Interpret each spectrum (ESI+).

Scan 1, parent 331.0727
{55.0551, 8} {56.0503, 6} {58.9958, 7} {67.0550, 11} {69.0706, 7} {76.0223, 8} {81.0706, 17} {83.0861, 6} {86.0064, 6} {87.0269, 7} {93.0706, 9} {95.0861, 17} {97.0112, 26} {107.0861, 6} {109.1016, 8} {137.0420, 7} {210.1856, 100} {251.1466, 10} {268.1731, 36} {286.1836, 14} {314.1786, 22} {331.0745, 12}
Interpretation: By mass alone: 109.1016 C8H13+, 107.0861 C8H11+, 95.0861 C7H11+, 93.0706 C7H9+, 83.0861 C6H11+, 81.0706 C6H9+, 69.0706 C5H9+, 67.0550 C5H7+, 56.0503 C3H6N+, 55.0551 C4H7+. No formula scored well. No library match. Retention 148 s.

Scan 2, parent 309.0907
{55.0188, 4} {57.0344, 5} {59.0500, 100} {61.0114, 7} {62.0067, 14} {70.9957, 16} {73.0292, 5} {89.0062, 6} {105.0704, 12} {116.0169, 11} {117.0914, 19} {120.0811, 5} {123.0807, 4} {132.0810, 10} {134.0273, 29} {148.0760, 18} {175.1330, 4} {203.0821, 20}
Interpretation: By mass alone: 132.0810 C9H10N+, 117.0914 C6H13O2+, 105.0704 C8H9+, 59.0500 C3H7O+, 57.0344 C3H5O+. Tentative formulas, best first: C14H17N2O4S+, score 0.17. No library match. Retention 147 s.

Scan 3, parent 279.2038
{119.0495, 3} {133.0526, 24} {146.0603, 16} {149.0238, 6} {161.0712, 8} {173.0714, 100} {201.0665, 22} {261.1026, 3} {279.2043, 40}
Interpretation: Ion formula C14H28N2NaO2+; adduct and structure open. Another ion of the same compound would help confirm this. Retention 154 s.

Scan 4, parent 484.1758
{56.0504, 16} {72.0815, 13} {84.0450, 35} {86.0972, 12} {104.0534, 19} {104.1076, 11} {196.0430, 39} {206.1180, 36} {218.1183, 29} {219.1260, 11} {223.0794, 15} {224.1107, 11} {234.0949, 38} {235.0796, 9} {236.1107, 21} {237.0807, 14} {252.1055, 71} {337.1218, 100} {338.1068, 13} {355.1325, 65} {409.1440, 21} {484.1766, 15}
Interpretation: By mass alone: 104.1076 C5H14NO+, 86.0972 C5H12N+, 84.0450 C4H6NO+, 72.0815 C4H10N+, 56.0504 C3H6N+. Commonly read as 84.0450 (glutamate or glutamine fragment), though other structures fit. No formula scored well. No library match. Retention 147 s.

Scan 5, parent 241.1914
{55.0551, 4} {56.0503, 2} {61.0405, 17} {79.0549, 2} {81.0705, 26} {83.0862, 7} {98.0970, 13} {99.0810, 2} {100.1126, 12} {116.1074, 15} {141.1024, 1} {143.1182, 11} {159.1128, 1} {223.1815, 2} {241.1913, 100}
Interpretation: C13H25N2O2+; most likely C13H24N2O2 as [M+H]+. No structure assigned. A better scan would help confirm this. (p = 0.74). Retention 147 s.
Peak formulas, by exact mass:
55.0551 C4H7+
56.0503 C3H6N+
79.0549 C6H7+
81.0705 C6H9+
83.0862 C6H11+
98.0970 C6H12N+
99.0810 C6H11O+
100.1126 C6H14N+
116.1074 C6H14NO+
141.1024 C7H13N2O+
143.1182 C7H15N2O+ (loss of C6H10O)
159.1128 C7H15N2O2+ (loss of C6H10)
223.1815 C13H23N2O+ (loss of H2O)
241.1913 C13H25N2O2+ precursor
Structure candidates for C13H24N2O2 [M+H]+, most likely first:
1-cyclohexyl-3-(4-hydroxycyclohexyl)urea, O=C(NC1CCCCC1)NC1CCC(O)CC1: 45%
other: 55%

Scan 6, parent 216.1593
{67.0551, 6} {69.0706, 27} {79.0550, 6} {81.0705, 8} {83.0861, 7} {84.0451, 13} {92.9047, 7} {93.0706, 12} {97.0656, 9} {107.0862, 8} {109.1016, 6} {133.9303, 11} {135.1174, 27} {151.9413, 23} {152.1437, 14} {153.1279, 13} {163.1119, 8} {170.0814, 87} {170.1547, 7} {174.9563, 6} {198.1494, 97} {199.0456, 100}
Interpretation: C11H22NO3+; most likely C11H21NO3 as [M+H]+. No structure assigned. Retention 150 s.

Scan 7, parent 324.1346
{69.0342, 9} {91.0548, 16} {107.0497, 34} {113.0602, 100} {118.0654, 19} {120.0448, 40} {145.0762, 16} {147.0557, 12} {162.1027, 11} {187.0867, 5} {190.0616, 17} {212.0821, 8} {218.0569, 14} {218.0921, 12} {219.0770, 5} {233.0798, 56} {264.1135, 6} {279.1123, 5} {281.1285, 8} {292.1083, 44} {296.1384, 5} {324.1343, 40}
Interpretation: Ion formula C18H18N3O3+; adduct and structure open. A better scan would help confirm this. (p = 0.92). Retention 146 s.
Peak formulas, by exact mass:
69.0342 C4H5O+
91.0548 C7H7+
107.0497 C7H7O+
113.0602 C6H9O2+
118.0654 C8H8N+
120.0448 C7H6NO+
145.0762 C9H9N2+
147.0557 C8H7N2O+
162.1027 C9H12N3+
187.0867 C11H11N2O+
190.0616 C9H8N3O2+
212.0821 C12H10N3O+
218.0569 C10H8N3O3+
219.0770 C11H11N2O3+
233.0798 C11H11N3O3+•
264.1135 C16H14N3O+ (loss of C2H4O2)
281.1285 C17H17N2O2+ (loss of HNCO)
292.1083 C17H14N3O2+ (loss of CH4O)
324.1343 C18H18N3O3+ precursor

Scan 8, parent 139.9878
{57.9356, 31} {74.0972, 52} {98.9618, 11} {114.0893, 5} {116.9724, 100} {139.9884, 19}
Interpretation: Likely inorganic or metal-containing ion. A better scan would help confirm this. (p = 0.78). Retention 156 s.

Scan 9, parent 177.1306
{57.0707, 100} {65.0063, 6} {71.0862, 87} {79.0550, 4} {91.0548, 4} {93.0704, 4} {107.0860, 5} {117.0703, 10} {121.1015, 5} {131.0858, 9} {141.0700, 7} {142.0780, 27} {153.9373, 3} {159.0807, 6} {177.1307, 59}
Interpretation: C9H21OS+; most likely C9H20OS as [M+H]+. No structure assigned. (p = 0.90). Retention 160 s.
Peak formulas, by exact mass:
57.0707 C4H9+
65.0063 CH5OS+
71.0862 C5H11+
177.1307 C9H21OS+ precursor

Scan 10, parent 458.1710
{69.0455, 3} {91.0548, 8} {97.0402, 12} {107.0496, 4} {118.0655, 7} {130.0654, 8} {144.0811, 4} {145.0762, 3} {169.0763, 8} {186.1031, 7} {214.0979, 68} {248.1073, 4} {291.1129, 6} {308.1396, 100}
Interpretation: Tentative composition C26H24N3O5+. (p = 0.64). Retention 150 s.
Peak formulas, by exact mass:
91.0548 C7H7+
97.0402 C4H5N2O+
107.0496 C7H7O+
118.0655 C8H8N+
130.0654 C9H8N+
169.0763 C11H9N2+
186.1031 C11H12N3+
214.0979 C12H12N3O+
248.1073 C17H14NO+
291.1129 C18H15N2O2+
308.1396 C18H18N3O2+

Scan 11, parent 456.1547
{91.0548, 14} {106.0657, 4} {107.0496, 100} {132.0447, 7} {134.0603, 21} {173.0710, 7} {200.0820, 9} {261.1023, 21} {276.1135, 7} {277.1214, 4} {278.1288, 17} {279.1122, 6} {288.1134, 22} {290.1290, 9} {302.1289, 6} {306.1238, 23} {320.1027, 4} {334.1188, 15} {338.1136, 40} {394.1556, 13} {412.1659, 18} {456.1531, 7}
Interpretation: C26H22N3O5+; most likely C26H21N3O5 as [M+H]+. No structure assigned. (p = 0.89). Retention 157 s.
Peak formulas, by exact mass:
91.0548 C7H7+
106.0657 C7H8N+
107.0496 C7H7O+
132.0447 C8H6NO+
134.0603 C8H8NO+
173.0710 C10H9N2O+
200.0820 C11H10N3O+
261.1023 C17H13N2O+
276.1135 C17H14N3O+
278.1288 C17H16N3O+
288.1134 C18H14N3O+
290.1290 C18H16N3O+
302.1289 C19H16N3O+
306.1238 C18H16N3O2+
334.1188 C19H16N3O3+
338.1136 C18H16N3O4+
394.1556 C25H20N3O2+ (loss of CH2O3)
412.1659 C25H22N3O3+ (loss of CO2)
456.1531 C26H22N3O5+ precursor
Structure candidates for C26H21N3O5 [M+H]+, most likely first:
c2-hydroperoxy-coelenterazine, O=C1N2C=C(c3ccc(O)cc3)N=C(Cc3ccccc3)C2=NC1(Cc1ccc(O)cc1)OO: 27%
coelenterazine dioxetanone, O=C1OOC1(Cc1ccc(O)cc1)Nc1ncc(-c2ccc(O)cc2)nc1Cc1ccccc1: 25%
other: 48%

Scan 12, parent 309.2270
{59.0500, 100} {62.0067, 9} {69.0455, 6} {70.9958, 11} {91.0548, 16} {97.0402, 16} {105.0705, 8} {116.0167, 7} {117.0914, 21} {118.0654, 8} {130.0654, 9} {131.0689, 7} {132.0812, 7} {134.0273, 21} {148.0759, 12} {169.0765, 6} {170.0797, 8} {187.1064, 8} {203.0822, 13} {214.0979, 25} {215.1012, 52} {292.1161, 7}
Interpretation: Tentative composition C15H33O6+. Retention 148 s.

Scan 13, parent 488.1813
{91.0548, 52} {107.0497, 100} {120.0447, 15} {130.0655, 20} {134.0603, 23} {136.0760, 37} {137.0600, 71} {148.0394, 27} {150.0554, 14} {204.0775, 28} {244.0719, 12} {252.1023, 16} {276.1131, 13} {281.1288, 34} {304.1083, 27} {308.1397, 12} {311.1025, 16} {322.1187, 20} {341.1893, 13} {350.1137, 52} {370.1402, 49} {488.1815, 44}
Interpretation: Tentative composition C27H26N3O6+. (p = 0.75). Retention 155 s.
Peak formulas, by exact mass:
91.0548 C7H7+
107.0497 C7H7O+
120.0447 C7H6NO+
130.0655 C9H8N+
134.0603 C8H8NO+
136.0760 C8H10NO+
137.0600 C8H9O2+
148.0394 C8H6NO2+
150.0554 C8H8NO2+
204.0775 C10H10N3O2+
244.0719 C12H10N3O3+
252.1023 C16H14NO2+
276.1131 C17H14N3O+
281.1288 C17H17N2O2+
304.1083 C18H14N3O2+
308.1397 C18H18N3O2+
322.1187 C18H16N3O3+
341.1893 C23H23N3+•
350.1137 C19H16N3O4+
370.1402 C19H20N3O5+
488.1815 C27H26N3O6+ precursor

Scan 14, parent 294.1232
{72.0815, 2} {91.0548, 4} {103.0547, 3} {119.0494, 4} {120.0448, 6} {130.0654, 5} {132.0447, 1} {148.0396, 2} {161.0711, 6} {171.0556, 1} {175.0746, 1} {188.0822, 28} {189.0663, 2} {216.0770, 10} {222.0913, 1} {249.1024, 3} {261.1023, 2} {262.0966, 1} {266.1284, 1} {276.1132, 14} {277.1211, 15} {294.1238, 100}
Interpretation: [M+H]+ of C17H15N3O2; best candidate, uncertain: 4-(6-benzyl-4-hydroxy-5-iminopyrazin-2-yl)phenol, N=c1c(Cc2ccccc2)nc(-c2ccc(O)cc2)cn1O. (p = 0.56). Retention 152 s.
Peak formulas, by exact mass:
91.0548 C7H7+
103.0547 C8H7+
119.0494 C8H7O+
120.0448 C7H6NO+
130.0654 C9H8N+
148.0396 C8H6NO2+
161.0711 C9H9N2O+
171.0556 C10H7N2O+
188.0822 C10H10N3O+
189.0663 C10H9N2O2+
216.0770 C11H10N3O2+ (loss of C6H6)
222.0913 C15H12NO+ (loss of C2H4N2O)
249.1024 C16H13N2O+ (loss of CH3NO)
276.1132 C17H14N3O+ (loss of H2O)
277.1211 C17H15N3O+•
294.1238 C17H16N3O2+ precursor
Structure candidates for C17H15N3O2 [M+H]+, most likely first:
4-(6-benzyl-4-hydroxy-5-iminopyrazin-2-yl)phenol, N=c1c(Cc2ccccc2)nc(-c2ccc(O)cc2)cn1O: 56%
N=c1c(Cc2ccccc2)nc(-c2cccc(O)c2)cn1O (in silico): 3%
other: 41%

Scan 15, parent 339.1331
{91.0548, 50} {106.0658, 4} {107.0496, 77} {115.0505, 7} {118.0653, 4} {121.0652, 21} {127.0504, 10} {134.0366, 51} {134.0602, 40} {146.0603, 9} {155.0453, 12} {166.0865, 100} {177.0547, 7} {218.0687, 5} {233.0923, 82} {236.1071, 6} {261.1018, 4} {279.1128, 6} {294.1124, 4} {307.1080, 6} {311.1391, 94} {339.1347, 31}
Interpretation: Tentative composition C19H19N2O4+. A better scan would help confirm this. (p = 0.69). Retention 159 s.
Peak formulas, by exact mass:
91.0548 C7H7+
107.0496 C7H7O+
115.0505 C4H7N2O2+
121.0652 C8H9O+
127.0504 C5H7N2O2+
134.0366 C8H6O2+•
134.0602 C8H8NO+
146.0603 C9H8NO+
155.0453 C6H7N2O3+
166.0865 C9H12NO2+
177.0547 C10H9O3+
233.0923 C12H13N2O3+
236.1071 C16H14NO+
279.1128 C17H15N2O2+ (loss of C2H4O2)
294.1124 C18H16NO3+ (loss of CH3NO)
307.1080 C18H15N2O3+ (loss of CH4O)
311.1391 C18H19N2O3+ (loss of CO)
339.1347 C19H19N2O4+ precursor

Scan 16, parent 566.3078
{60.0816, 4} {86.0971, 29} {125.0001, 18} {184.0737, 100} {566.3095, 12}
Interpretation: Tentative composition C24H50NNaO10P+. Another ion of the same compound would help confirm this. (p = 0.68). Retention 154 s.
Peak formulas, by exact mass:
60.0816 C3H10N+
86.0971 C5H12N+
566.3095 C24H50NNaO10P+ precursor

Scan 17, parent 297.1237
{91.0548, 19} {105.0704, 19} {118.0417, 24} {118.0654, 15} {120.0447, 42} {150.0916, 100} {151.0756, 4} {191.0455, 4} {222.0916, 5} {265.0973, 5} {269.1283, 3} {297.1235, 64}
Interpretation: C17H17N2O3+; most likely C17H16N2O3 as [M+H]+. No structure assigned. (p = 0.85). Retention 147 s.
Peak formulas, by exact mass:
91.0548 C7H7+
105.0704 C8H9+
118.0417 C8H6O+•
118.0654 C8H8N+
120.0447 C7H6NO+
150.0916 C9H12NO+
222.0916 C15H12NO+ (loss of C2H5NO2)
265.0973 C16H13N2O2+ (loss of CH4O)
297.1235 C17H17N2O3+ precursor

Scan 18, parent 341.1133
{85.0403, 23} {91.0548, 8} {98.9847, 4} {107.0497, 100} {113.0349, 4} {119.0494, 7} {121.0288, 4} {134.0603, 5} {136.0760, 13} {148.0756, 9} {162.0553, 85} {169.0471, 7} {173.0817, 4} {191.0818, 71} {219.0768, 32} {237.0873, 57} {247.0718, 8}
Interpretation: Tentative formulas, best first: C18H17N2O5+, score 0.65. If right, neutral C18H16N2O5, [M+H]+. If C18H17N2O5+: fragments: 247.0718 C12H11N2O4+, 237.0873 C11H13N2O4+, 219.0768 C11H11N2O3+, 191.0818 C10H11N2O2+, 162.0553 C9H8NO2+, 148.0756 C9H10NO+, 136.0760 C8H10NO+, 134.0603 C8H8NO+, 119.0494 C8H7O+, 107.0497 C7H7O+, 91.0548 C7H7+, 85.0403 C3H5N2O+. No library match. Retention 146 s.

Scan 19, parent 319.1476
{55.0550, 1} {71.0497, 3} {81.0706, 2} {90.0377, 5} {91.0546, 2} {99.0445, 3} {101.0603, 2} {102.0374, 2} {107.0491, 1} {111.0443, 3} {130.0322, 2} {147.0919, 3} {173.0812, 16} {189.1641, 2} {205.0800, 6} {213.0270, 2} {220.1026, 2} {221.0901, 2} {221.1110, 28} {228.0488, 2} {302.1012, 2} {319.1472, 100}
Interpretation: By mass alone: 147.0919 C9H11N2+, 101.0603 C5H9O2+, 99.0445 C5H7O2+, 91.0546 C7H7+, 81.0706 C6H9+, 71.0497 C4H7O+. No formula scored well. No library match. Retention 147 s.

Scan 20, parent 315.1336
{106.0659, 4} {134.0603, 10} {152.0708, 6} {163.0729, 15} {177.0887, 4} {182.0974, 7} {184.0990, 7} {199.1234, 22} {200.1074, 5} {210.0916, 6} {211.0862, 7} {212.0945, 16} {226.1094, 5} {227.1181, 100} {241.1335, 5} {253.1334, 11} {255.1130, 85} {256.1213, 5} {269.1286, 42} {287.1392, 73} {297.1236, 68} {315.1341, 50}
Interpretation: [M+H]+ of C17H18N2O4; a weak lead is C=CC1=C(C)C(=O)NC1=Cc1[nH]c(C=O)c(CCC(=O)O)c1C or something close to it. Likely class: Tetrapyrroles and derivatives. (p = 0.52). Retention 151 s.
Peak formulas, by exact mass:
106.0659 C7H8N+
134.0603 C8H8NO+
152.0708 C8H10NO2+
163.0729 C5H11N2O4+
182.0974 C13H12N+
199.1234 C13H15N2+
200.1074 C13H14NO+
210.0916 C14H12NO+
212.0945 C13H12N2O+•
226.1094 C11H16NO4+ (loss of C6H3N)
227.1181 C14H15N2O+ (loss of C3H4O3)
241.1335 C15H17N2O+ (loss of C2H2O3)
255.1130 C15H15N2O2+ (loss of C2H4O2)
269.1286 C16H17N2O2+ (loss of CH2O2)
287.1392 C16H19N2O3+ (loss of CO)
297.1236 C17H17N2O3+ (loss of H2O)
315.1341 C17H19N2O4+ precursor
Structure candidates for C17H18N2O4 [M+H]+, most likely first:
C=CC1=C(C)C(=O)NC1=Cc1[nH]c(C=O)c(CCC(=O)O)c1C: 41%
C=CC1=C(C)C(=Cc2[nH]c(C=O)c(CCC(=O)O)c2C)NC1=O: 23%
other: 36%

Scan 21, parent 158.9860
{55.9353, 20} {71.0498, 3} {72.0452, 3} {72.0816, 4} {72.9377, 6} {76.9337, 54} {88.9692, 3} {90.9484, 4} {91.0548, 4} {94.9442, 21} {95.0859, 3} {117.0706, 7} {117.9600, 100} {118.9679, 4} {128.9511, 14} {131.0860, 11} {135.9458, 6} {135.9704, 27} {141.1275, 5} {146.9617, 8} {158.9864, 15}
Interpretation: Likely inorganic or metal-containing ion. (p = 0.80). Retention 155 s.

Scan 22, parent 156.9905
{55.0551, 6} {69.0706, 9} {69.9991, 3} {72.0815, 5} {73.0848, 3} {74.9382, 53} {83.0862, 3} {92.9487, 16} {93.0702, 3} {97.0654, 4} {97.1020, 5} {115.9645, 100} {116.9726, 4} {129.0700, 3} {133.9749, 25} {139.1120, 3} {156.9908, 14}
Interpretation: Likely inorganic or metal-containing ion. (p = 0.80). Retention 158 s.

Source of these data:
Organism: Mus musculus
Instrument: Q Exactive Plus
Preparation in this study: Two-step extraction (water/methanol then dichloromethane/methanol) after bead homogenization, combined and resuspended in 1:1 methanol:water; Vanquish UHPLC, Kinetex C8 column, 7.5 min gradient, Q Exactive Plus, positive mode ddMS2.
Run details: health: healthy; treatment: uninfected control; extract: methanol-water then dichloromethane-methanol; latitude and longitude as deposited: 35.19 N, 97.44 W; method: C8 reverse phase, positive polarity, ddMS2, Q Exactive Plus; material: lung tissue
Project: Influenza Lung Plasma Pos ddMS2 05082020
